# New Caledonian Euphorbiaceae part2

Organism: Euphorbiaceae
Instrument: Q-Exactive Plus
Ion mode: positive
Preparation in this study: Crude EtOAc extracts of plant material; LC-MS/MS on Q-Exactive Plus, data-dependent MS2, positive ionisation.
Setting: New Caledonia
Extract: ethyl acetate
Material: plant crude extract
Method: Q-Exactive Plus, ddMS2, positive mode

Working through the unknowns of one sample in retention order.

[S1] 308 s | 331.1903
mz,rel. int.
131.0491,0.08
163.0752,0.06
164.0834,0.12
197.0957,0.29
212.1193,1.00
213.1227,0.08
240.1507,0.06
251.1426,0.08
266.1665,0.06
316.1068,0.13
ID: No confident formula. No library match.

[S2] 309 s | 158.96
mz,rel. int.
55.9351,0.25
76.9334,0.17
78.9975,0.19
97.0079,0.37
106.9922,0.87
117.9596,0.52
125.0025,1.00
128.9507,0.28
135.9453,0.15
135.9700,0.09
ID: Reads as calcium adduct ion (CaC4H2NO2Na+).

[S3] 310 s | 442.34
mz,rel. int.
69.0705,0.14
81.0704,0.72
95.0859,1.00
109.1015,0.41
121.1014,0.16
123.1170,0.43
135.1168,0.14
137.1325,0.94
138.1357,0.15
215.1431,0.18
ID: The ion is C29H45O3+. What was isolated is the M+1 isotope of that ion.

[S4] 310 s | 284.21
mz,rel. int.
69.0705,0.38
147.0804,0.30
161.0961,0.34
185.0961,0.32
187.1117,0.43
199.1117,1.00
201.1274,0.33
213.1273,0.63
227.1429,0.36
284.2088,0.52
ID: Low-mass fragments fit 69.0705 C5H9+. No confident formula. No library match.

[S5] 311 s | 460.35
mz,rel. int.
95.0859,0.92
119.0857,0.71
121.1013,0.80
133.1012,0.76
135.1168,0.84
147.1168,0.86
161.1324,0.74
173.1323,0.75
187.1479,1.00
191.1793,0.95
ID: Ion C29H47O4+, likely [M+H]+ of C29H46O4; structure open. Class: Prenol lipids. What was isolated is the M+1 isotope of that ion.

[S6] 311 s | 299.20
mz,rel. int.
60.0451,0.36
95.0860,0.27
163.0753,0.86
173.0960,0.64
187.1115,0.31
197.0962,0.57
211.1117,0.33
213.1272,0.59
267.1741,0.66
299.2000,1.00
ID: Low-mass fragments fit 95.0860 C7H11+. No confident formula. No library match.

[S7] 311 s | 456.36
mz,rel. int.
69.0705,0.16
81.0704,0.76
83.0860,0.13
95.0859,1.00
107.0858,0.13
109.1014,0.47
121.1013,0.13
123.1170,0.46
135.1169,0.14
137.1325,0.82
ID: Low-mass fragments fit 137.1325 C10H17+, 135.1169 C10H15+, 123.1170 C9H15+, 109.1014 C8H13+, 107.0858 C8H11+, 95.0859 C7H11+, 83.0860 C6H11+, 81.0704 C6H9+, 69.0705 C5H9+. No confident formula. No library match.

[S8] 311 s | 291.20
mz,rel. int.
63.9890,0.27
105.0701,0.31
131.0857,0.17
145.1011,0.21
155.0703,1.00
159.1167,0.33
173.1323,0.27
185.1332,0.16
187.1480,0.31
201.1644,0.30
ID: No confident formula. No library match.

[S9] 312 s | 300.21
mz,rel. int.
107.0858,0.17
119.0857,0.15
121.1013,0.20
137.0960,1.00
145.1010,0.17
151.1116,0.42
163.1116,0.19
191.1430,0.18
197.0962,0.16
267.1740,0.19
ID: Low-mass fragments fit 151.1116 C10H15O+, 137.0960 C9H13O+, 107.0858 C8H11+. No confident formula. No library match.

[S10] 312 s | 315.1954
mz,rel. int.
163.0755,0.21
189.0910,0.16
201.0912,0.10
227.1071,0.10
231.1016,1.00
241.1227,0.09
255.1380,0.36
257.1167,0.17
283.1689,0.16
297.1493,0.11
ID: No confident formula. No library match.

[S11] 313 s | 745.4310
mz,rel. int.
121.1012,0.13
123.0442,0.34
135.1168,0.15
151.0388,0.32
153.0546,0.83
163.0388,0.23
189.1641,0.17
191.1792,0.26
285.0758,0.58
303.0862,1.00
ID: Low-mass fragments fit 153.0546 C8H9O3+, 151.0388 C8H7O3+, 135.1168 C10H15+, 123.0442 C7H7O2+. No confident formula. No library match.

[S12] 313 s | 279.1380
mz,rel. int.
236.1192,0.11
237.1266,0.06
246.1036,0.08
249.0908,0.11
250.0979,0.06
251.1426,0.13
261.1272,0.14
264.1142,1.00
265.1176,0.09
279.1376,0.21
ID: No confident formula. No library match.

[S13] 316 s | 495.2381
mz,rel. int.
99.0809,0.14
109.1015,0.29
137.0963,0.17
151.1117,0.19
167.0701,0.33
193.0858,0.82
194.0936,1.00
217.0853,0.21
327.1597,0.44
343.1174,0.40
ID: Low-mass fragments fit 151.1117 C10H15O+, 137.0963 C9H13O+, 109.1015 C8H13+, 99.0809 C6H11O+. No confident formula. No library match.

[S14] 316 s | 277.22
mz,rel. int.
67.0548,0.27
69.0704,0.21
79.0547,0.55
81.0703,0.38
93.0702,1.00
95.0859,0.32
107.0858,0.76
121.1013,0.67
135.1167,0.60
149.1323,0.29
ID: Low-mass fragments fit 69.0704 C5H9+, 67.0548 C5H7+. No confident formula. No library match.

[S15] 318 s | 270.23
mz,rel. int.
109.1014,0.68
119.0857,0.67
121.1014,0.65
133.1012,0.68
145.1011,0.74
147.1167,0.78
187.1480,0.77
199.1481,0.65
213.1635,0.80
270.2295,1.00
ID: No confident formula. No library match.

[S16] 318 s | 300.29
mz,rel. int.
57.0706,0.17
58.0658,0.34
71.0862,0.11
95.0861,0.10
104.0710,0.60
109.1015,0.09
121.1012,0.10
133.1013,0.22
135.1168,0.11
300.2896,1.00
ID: Low-mass fragments fit 104.0710 C4H10NO2+, 95.0861 C7H11+, 71.0862 C5H11+. No confident formula. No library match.

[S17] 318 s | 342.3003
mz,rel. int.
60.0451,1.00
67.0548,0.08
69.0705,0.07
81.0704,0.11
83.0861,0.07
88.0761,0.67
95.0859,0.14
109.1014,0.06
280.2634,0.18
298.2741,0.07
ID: Low-mass fragments fit 109.1014 C8H13+, 95.0859 C7H11+, 88.0761 C4H10NO+, 83.0861 C6H11+, 81.0704 C6H9+, 69.0705 C5H9+, 67.0548 C5H7+. No confident formula. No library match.

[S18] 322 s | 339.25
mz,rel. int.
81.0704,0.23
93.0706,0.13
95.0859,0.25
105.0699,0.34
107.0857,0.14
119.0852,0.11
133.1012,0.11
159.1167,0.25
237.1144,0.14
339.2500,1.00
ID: Low-mass fragments fit 119.0852 C9H11+, 107.0857 C8H11+, 105.0699 C8H9+, 95.0859 C7H11+, 81.0704 C6H9+. No confident formula. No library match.

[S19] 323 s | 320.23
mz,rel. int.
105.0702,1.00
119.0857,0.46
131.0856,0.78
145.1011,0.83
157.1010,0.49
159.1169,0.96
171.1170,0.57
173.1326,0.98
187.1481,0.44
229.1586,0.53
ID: The ion is C20H31O3+. What was isolated is the M+1 isotope of that ion.

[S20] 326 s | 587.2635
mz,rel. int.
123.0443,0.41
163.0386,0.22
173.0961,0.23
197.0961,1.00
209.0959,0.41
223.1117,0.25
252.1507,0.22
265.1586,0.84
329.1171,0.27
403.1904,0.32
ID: Low-mass fragments fit 123.0443 C7H7O2+. No confident formula. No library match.

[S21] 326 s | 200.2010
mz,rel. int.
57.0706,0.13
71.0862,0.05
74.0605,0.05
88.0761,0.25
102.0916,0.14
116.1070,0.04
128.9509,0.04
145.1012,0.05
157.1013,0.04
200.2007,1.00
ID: Low-mass fragments fit 116.1070 C6H14NO+, 102.0916 C5H12NO+, 88.0761 C4H10NO+, 74.0605 C3H8NO+, 71.0862 C5H11+. No confident formula. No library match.

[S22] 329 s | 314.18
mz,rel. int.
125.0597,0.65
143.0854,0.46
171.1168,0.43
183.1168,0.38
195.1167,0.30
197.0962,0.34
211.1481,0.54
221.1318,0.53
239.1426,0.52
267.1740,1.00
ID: Low-mass fragments fit 125.0597 C7H9O2+. No confident formula. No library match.

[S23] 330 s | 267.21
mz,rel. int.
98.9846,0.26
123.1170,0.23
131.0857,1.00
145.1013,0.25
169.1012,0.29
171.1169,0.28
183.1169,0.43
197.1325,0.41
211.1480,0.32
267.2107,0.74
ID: Low-mass fragments fit 171.1169 C13H15+, 169.1012 C13H13+, 145.1013 C11H13+, 131.0857 C10H11+, 123.1170 C9H15+. No confident formula. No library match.

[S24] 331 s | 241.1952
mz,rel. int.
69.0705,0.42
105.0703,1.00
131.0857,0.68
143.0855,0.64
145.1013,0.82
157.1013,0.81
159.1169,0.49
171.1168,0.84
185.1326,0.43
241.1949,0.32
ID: Low-mass fragments fit 171.1168 C13H15+, 159.1169 C12H15+, 157.1013 C12H13+, 145.1013 C11H13+, 143.0855 C11H11+, 131.0857 C10H11+, 105.0703 C8H9+. No confident formula. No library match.

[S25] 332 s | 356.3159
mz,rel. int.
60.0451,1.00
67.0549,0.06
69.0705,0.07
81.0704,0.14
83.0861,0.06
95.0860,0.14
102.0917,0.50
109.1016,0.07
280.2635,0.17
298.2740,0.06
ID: Low-mass fragments fit 109.1016 C8H13+, 102.0917 C5H12NO+, 95.0860 C7H11+, 83.0861 C6H11+, 81.0704 C6H9+. No confident formula. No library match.

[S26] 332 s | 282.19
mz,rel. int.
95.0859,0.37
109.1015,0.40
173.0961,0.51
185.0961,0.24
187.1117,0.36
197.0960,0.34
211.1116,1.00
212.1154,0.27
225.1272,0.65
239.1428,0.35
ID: Low-mass fragments fit 109.1015 C8H13+, 95.0859 C7H11+. No confident formula. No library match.

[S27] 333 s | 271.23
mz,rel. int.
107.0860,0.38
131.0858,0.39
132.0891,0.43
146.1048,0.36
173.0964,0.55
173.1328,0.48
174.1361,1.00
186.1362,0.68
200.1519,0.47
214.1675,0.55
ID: No confident formula. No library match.

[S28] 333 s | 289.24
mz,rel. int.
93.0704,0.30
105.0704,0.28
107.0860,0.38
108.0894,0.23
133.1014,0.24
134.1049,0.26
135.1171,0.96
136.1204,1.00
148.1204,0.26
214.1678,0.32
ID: No confident formula. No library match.

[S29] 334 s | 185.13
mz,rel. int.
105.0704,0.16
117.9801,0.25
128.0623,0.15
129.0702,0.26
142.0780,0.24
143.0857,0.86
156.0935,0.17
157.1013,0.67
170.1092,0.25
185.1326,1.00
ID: Low-mass fragments fit 105.0704 C8H9+. No confident formula. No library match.

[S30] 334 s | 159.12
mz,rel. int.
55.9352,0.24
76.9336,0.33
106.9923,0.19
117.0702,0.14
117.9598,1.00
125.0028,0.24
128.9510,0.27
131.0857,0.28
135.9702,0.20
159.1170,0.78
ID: No confident formula. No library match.

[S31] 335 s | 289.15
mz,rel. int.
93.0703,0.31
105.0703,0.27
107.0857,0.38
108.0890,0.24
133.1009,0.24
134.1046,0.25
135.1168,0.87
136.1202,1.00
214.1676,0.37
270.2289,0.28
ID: No confident formula. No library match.

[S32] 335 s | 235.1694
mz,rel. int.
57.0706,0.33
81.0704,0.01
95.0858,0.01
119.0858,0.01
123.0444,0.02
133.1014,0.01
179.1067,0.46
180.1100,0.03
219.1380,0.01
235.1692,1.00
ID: Low-mass fragments fit 123.0444 C7H7O2+. No confident formula. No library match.

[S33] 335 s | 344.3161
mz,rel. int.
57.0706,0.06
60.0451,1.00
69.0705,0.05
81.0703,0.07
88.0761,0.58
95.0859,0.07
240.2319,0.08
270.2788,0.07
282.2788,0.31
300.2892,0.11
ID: Low-mass fragments fit 95.0859 C7H11+, 88.0761 C4H10NO+, 81.0703 C6H9+, 69.0705 C5H9+. No confident formula. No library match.

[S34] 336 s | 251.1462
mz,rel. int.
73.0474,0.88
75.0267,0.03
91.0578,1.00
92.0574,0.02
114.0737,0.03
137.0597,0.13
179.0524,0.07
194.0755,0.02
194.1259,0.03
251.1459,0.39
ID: Likely metal adduct ion.
